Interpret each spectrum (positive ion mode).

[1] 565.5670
strong (>30%): 565.5676 [C36H73N2O2+ (precursor)] 310.3107 [C20H40NO+] 282.2805
medium (5-30%): 311.3171 299.3053 [C18H39N2O+] 281.2961 [C18H37N2+] 283.2820 309.3298 327.3371 [C20H43N2O+] 562.4128
ID: [M+H]+ of C36H72N2O2; probably N-[2-(hexadecanoylamino)ethyl]octadecanamide, CCCCCCCCCCCCCCCCCC(=O)NCCNC(=O)CCCCCCCCCCCCCCC or a near isomer. Estimated probability 0.72. Retention time: 9.0 min.
Chance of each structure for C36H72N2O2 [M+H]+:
N-[2-(hexadecanoylamino)ethyl]octadecanamide, CCCCCCCCCCCCCCCCCC(=O)NCCNC(=O)CCCCCCCCCCCCCCC (0.72)
other (0.28)

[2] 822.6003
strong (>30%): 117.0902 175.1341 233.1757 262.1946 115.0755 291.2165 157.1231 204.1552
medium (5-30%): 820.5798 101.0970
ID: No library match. Formula: undetermined. Fragments with one fitting formula: 115.0755 C6H11O2+. Retention time: 9.0 min.

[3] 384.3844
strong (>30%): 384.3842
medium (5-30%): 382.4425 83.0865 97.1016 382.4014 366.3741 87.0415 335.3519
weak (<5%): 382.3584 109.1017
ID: Best ion formula, uncertain: C24H50NO2+. Retention time: 9.0 min.

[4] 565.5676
strong (>30%): 565.5660 [C36H73N2O2+ (precursor)] 310.3112 [C20H40NO+] 282.2804 [C18H36NO+]
medium (5-30%): 283.2840 299.3062 [C18H39N2O+] 281.2959 [C18H37N2+] 311.3137 327.3391 309.3270 [C20H41N2+] 562.4204
ID: [M+H]+ of C36H72N2O2; probably N-[2-(hexadecanoylamino)ethyl]octadecanamide, CCCCCCCCCCCCCCCCCC(=O)NCCNC(=O)CCCCCCCCCCCCCCC or a near isomer. Estimated probability 0.72. Retention time: 9.0 min.
Chance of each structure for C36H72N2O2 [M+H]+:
N-[2-(hexadecanoylamino)ethyl]octadecanamide, CCCCCCCCCCCCCCCCCC(=O)NCCNC(=O)CCCCCCCCCCCCCCC (0.72)
other (0.28)

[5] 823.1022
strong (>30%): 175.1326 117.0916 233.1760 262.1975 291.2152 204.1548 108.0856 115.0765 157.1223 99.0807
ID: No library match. Formula: undetermined. Fragments with one fitting formula: 157.1223 C9H17O2+, 117.0916 C6H13O2+, 99.0807 C6H11O+. Retention time: 9.0 min.

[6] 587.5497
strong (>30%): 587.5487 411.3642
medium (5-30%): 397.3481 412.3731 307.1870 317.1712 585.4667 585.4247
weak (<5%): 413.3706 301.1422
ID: Ion formula C36H72N2NaO2+; adduct and structure open. Another ion of the same compound would help confirm this. Retention time: 9.0 min.

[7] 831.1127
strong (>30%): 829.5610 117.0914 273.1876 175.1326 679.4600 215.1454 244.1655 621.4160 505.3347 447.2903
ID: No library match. Formula: undetermined. Fragments with one fitting formula: 117.0914 C6H13O2+. Retention time: 9.0 min.

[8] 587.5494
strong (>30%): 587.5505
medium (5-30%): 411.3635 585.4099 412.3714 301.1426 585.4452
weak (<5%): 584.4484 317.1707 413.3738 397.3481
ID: Ion formula C36H72N2NaO2+; adduct and structure open. Another ion of the same compound would help confirm this. Retention time: 9.0 min.

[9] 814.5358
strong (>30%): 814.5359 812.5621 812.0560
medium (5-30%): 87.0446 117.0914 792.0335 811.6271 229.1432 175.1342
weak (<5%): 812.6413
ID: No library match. Formula: undetermined. Fragments with one fitting formula: 117.0914 C6H13O2+, 87.0446 C4H7O2+. Retention time: 9.0 min.

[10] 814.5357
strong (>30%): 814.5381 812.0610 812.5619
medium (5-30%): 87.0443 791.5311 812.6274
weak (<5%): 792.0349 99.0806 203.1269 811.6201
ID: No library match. Formula: undetermined. Fragments with one fitting formula: 99.0806 C6H11O+, 87.0443 C4H7O2+. Retention time: 9.0 min.

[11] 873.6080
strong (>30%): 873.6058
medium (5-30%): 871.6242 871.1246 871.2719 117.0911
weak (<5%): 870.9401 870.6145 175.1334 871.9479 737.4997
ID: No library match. Formula: undetermined. Fragments with one fitting formula: 117.0911 C6H13O2+. Retention time: 9.1 min.

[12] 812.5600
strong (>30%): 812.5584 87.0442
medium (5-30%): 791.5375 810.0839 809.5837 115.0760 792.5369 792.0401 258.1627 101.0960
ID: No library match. Formula: undetermined. Fragments with one fitting formula: 115.0760 C6H11O2+, 101.0960 C6H13O+, 87.0442 C4H7O2+. Retention time: 9.1 min.

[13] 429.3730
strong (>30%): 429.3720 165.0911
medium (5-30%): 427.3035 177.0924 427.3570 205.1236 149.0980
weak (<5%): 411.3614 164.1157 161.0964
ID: Ion formula C29H49O2+; adduct and structure open. Retention time: 9.1 min.

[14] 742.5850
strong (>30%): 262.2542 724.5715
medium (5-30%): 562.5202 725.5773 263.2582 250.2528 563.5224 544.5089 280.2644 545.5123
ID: Ion formula C42H80NO9+; adduct and structure open. Retention time: 9.1 min.

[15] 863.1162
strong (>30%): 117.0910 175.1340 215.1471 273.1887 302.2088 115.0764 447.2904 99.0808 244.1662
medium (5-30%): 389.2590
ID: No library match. Formula: undetermined. Fragments with one fitting formula: 117.0910 C6H13O2+, 99.0808 C6H11O+. Retention time: 9.1 min.

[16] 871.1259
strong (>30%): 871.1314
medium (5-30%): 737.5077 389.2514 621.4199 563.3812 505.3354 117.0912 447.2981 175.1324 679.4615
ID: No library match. Formula: undetermined. Fragments with one fitting formula: 117.0912 C6H13O2+. Retention time: 9.1 min.

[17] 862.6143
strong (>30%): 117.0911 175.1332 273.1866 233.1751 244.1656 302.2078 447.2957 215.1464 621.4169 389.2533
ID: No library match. Formula: undetermined. Fragments with one fitting formula: 117.0911 C6H13O2+. Retention time: 9.1 min.

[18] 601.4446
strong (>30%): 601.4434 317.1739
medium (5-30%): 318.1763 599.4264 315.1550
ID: Best ion formula, uncertain: C37H61O6+. This scan alone may not settle the call. Retention time: 9.1 min.

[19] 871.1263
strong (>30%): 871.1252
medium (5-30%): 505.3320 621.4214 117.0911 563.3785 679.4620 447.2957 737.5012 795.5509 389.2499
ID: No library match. Formula: undetermined. Fragments with one fitting formula: 117.0911 C6H13O2+. Retention time: 9.1 min.

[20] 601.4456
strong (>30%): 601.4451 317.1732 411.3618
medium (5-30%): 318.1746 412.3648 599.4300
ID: Best ion formula, uncertain: C37H61O6+. This scan alone may not settle the call. Retention time: 9.1 min.

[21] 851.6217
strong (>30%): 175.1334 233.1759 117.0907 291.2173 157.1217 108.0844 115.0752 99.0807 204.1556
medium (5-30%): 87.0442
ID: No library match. Formula: undetermined. Fragments with one fitting formula: 117.0907 C6H13O2+, 115.0752 C6H11O2+, 99.0807 C6H11O+, 87.0442 C4H7O2+. Retention time: 9.1 min.

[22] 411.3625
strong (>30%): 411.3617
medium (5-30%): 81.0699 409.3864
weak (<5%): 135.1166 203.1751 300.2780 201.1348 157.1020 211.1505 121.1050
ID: Best ion formula, uncertain: C29H47O+. Retention time: 9.2 min.

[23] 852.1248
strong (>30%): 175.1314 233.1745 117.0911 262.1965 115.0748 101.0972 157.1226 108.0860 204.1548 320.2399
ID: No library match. Formula: undetermined. Fragments with one fitting formula: 157.1226 C9H17O2+, 117.0911 C6H13O2+. Retention time: 9.2 min.

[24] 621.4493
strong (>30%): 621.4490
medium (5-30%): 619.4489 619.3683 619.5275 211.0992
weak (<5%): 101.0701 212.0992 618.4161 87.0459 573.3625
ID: Best ion formula, uncertain: C38H62NaO5+. Another ion of the same compound would help confirm this. Retention time: 9.2 min.

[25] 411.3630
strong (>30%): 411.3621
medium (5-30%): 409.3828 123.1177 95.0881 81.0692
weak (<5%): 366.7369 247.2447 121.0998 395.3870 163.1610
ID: Ion formula C29H47O+; adduct and structure open. This scan alone may not settle the call. Retention time: 9.2 min.

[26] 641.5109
strong (>30%): 294.2429 [C18H32NO2+] 641.5107 [C36H69N2O7+ (precursor)] 237.2220 [C16H29O+] 623.4991 [C36H67N2O6+ (loss of H2O)] 399.2864 [C21H39N2O5+]
medium (5-30%): 266.2467 330.2639 [C18H36NO4+] 106.0501 [C3H8NO3+] 145.0613 [C5H9N2O3+] 295.2481
ID: Likely formula C36H68N2O7 ([M+H]+, ion C36H69N2O7+). Class: Carboxylic acids and derivatives. Estimated probability 0.98. Retention time: 9.2 min.
Chance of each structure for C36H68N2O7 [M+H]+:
Topostin D (D640), CCCCCCCCCCCCCC(CC(=O)NCC(=O)NC(CO)C(=O)O)OC(=O)CCCCCCCCCCCC(C)C (0.14)
CC(C)CCCCCCCCCCCC(=O)OC(CCCCCCCCCCC(C)C)CC(=O)NCC(=O)NC(CO)C(=O)O (0.14)
NAGlySer 15:0/16:0, CCCCCCCCCCCCCCC(=O)OC(CCCCCCCC)CCCCCCC(=O)NCC(=O)NC(CO)C(=O)O (0.04)
other (0.68)

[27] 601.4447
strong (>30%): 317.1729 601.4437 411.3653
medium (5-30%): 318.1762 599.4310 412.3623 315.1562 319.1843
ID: Best ion formula, uncertain: C37H61O6+. This scan alone may not settle the call. Retention time: 9.2 min.

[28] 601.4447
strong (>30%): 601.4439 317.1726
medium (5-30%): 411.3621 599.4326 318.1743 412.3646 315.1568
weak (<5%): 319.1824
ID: Best ion formula, uncertain: C37H61O6+. This scan alone may not settle the call. Retention time: 9.2 min.

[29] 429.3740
strong (>30%): 429.3731 [C29H49O2+ (precursor)] 165.0912 [C10H13O2+]
medium (5-30%): 427.3052 163.1130 177.0911 [C11H13O2+] 167.0717 149.0967 [C10H13O+] 191.1066 [C12H15O2+] 205.1225 [C13H17O2+] 219.1394
ID: Likely formula C29H48O2 ([M+H]+, ion C29H49O2+). Class: Prenol lipids. Estimated probability 0.84. Retention time: 9.2 min.
Chance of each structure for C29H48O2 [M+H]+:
Cc1c(C)c2c(c(C)c1O)CCC(C)(C=CCC(C)CCCC(C)CCCC(C)C)O2 (0.25)
Cc1c(C)c2c(c(C)c1O)CCC(C)(CCCC(C)CCCC(C)CCC1CC1C)O2 (0.04)
C=C(C)C(CCC(C)CCCC(C)C)CCC1(C)CCc2c(C)c(O)c(C)c(C)c2O1 (0.03)
other (0.68)

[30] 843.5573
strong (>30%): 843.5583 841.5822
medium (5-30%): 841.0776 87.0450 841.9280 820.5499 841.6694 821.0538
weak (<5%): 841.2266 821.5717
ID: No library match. Formula: undetermined. Retention time: 9.2 min.

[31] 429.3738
strong (>30%): 429.3729 [C29H49O2+ (precursor)] 165.0914 [C10H13O2+]
medium (5-30%): 427.3027 191.1062 [C12H15O2+] 163.1114 [C11H15O+] 167.0688 177.0897
weak (<5%): 205.1239 427.3558 166.0971
ID: Ion formula C29H49O2+; adduct and structure open. This scan alone may not settle the call. Estimated probability 0.96. Retention time: 9.2 min.

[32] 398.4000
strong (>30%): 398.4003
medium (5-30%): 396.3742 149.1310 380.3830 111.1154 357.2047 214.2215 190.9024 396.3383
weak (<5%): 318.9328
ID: Ion formula C25H52NO2+; adduct and structure open. This scan alone may not settle the call. Retention time: 9.2 min.

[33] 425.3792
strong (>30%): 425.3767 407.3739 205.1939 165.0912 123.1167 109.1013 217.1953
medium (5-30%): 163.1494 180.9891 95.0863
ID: Best ion formula, uncertain: C30H49O+. Retention time: 9.2 min.

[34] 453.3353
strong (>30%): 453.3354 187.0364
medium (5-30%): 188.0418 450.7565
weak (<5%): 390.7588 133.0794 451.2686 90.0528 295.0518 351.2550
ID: Best ion formula, uncertain: C30H45O3+. This scan alone may not settle the call. Retention time: 9.3 min.

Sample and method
Organism or sample type: Homo sapiens
Acquired on: maXis
Study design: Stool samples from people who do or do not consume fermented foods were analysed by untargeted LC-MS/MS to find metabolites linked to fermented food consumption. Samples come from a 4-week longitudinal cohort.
Sample metadata: material: feces
Data set: Danone fermentation study
Accession: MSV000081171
